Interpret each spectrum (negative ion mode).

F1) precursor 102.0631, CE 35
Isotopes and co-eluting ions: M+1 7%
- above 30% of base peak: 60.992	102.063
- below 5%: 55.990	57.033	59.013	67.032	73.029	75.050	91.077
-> Unassigned. Eluted at 675 s.

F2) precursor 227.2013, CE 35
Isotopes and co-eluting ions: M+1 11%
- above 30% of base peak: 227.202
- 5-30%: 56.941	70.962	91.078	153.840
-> Best ion formula, uncertain: C14H27O2-. Eluted at 675 s.

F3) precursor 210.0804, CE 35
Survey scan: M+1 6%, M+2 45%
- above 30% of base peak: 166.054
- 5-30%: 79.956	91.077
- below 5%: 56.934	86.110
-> Formula candidates: C7H16NO4S- (score 0.64, explains 89%). The first would be C7H17NO4S as [M-H]-. If C7H16NO4S-: peaks explained: 166.054 C5H12NO3S-, 91.077 C4H11O2-. Eluted at 678 s.

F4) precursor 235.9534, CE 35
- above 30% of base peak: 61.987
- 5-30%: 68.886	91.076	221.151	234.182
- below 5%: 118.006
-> Formula candidates: C7H4Cl2NO4- (score 0.52, explains 56%). Eluted at 680 s.

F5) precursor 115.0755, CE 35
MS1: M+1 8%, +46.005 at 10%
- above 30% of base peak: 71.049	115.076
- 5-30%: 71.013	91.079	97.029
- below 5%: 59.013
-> Neutral losses: C4H8 to 59.013. Formula candidates: C6H11O2- (score 0.61, explains 81%). The first would be C6H12O2 as [M-H]-. If C6H11O2-: assigned ions: 71.049 C4H7O-, 71.013 C3H3O2-, 59.013 C2H3O2-. Eluted at 685 s.

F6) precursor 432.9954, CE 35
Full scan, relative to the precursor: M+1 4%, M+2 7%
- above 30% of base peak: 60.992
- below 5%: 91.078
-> Formula candidates: C11H15O14P2- (score 0.46, explains 66%). Eluted at 686 s.

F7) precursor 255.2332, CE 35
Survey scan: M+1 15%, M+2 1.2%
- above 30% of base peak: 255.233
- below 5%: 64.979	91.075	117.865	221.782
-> Best ion formula, uncertain: C16H31O2-. Eluted at 688 s.

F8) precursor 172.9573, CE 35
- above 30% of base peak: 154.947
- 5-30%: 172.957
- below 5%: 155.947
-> Neutral losses: H2O to 154.947. Formula candidates: C5H2ClN2OS- (score 0.45, explains 64%); C7H3Cl2O- (score 0.21, explains 56%). Eluted at 693 s.

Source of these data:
Sample origin: Mus musculus
Mass spectrometer: Thermo Q Exactive Orbitrap
Preparation in this study: Cells rinsed in ice-cold ammonium acetate, extracted with 80% methanol, dried, resuspended in water/acetonitrile; ZIC-pHILIC HILIC column, Q-Exactive, polarity switching, MS1 resolution 70,000.
Treatment: IL-2 and IL-15 stimulation
Material: primary NK cells from spleen
Data set: Primary human and mouse NK cell metabolomics
